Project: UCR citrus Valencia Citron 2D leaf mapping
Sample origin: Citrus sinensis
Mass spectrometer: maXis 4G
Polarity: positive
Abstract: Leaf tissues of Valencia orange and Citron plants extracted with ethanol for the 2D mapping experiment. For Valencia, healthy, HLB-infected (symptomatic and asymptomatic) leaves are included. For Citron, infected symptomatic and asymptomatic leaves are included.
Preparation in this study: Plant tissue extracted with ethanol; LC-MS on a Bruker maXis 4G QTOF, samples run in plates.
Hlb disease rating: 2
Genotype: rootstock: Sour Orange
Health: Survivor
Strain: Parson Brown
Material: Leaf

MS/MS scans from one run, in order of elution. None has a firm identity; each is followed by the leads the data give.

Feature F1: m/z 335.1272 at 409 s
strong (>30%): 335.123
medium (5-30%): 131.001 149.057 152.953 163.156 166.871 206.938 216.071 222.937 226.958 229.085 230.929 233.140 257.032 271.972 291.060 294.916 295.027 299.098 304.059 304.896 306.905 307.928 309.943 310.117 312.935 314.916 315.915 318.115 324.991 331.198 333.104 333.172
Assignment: Ion formula probably C19H20NaO4+. This ion alone may not settle the call. Much of the strong signal is not assigned to this ion.

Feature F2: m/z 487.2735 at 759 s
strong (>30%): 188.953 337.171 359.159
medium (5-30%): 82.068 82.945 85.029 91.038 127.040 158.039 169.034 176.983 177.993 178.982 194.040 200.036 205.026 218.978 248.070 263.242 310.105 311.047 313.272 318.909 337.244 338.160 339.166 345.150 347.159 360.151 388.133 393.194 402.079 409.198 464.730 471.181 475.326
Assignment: Small ions: 91.038 C3H7O3+, 85.029 C4H5O2+. Formula: undetermined. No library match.

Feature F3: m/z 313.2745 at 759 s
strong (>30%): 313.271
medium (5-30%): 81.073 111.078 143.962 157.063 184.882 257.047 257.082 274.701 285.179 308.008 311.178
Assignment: Ion formula probably C19H37O3+. Possibly formed in the source.
